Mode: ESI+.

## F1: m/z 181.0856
intense (> 30 %): m/z 105.0341 [C7H5O+ (C3H8O2 lost)]	181.0889
moderate (5–30 %): m/z 106.0444	123.0377	140.0399	155.0391	163.0452	163.0808	164.0844	165.0691	169.0509
faint (≤ 5 %): m/z 119.0852 [C9H11+ (CH2O3 lost)]	122.9981
What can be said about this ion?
Likely formula C10H12O3 ([M+H]+, ion C10H13O3+). A better scan would help confirm this. Observed at 3.4 min.
Possible structures for C10H12O3 [M+H]+ (probability): 2-hydroxypropyl benzoate, CC(O)COC(=O)c1ccccc1, p=15% | O=C1C=C(O)C(=CO)C(C2CC2)C1, p=3% | other, p=82%

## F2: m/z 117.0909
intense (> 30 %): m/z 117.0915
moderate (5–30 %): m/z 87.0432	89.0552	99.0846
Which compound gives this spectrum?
Composition C6H13O2+; not identified further. A better scan would help confirm this. Observed at 3.4 min.

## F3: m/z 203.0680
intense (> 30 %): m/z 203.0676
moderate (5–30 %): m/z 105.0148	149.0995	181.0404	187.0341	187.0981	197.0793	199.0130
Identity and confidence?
Composition C10H12NaO3+; not identified further. This ion alone may not settle the call. Observed at 3.4 min.

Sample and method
Source: Homo sapiens
Instrument: maXis
Preparation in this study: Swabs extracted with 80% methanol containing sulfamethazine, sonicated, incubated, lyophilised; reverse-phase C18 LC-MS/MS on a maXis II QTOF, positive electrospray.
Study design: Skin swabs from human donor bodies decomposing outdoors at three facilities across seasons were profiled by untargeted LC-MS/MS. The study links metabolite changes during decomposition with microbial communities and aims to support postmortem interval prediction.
Extract: 80% methanol
Method: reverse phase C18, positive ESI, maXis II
Clinical group: deceased
Material: skin swab
Treatment: decomposition of donor body outdoors
Study: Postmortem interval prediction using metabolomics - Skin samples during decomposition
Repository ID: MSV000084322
